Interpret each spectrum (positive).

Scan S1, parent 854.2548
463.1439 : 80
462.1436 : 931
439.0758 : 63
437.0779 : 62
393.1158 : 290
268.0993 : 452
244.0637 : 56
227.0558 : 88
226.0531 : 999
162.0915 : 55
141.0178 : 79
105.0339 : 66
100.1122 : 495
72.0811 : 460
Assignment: By mass alone: 100.1122 C6H14N+, 72.0811 C4H10N+. RT 3.4 min.

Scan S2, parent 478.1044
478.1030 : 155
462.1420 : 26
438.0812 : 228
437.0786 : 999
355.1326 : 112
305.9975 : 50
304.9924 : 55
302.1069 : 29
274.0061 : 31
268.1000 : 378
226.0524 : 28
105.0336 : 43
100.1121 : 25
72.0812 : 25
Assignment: Candidate ion formulas, none certain: C22H19F3N3O4S+ (85% of fragment height). RT 3.5 min.

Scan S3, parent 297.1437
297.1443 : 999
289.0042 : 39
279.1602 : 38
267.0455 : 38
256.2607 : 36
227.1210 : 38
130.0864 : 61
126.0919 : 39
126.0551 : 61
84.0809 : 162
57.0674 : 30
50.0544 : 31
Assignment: Candidate ion formulas, none certain: C14H21N2O5+ (45% of fragment height). By mass alone: 130.0864 C6H12NO2+, 126.0919 C7H12NO+, 126.0551 C6H8NO2+, 84.0809 C5H10N+. Possible markers: 84.0809 (lysine or pipecolate immonium). RT 4.4 min.

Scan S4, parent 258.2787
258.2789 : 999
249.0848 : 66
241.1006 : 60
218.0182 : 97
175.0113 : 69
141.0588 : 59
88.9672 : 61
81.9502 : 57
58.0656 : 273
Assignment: Ion formula probably C16H36NO+. RT 5.0 min.

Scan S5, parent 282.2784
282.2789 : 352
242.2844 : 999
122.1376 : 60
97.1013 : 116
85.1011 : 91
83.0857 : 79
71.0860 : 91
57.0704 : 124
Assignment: Candidate ion formulas, none certain: C18H36NO+ (91% of fragment height). If right, neutral C18H35NO, [M+H]+. Under C18H36NO+: assigned ions: 97.1013 C7H13+, 85.1011 C6H13+, 83.0857 C6H11+, 71.0860 C5H11+, 57.0704 C4H9+. RT 5.6 min.

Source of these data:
Organism: Rattus norvegicus
Mass spectrometer: Q Exactive
Preparation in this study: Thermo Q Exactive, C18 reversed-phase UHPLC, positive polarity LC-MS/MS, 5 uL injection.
This injection: method: C18 RP-UHPLC, Q Exactive, positive mode; material: urine
Repository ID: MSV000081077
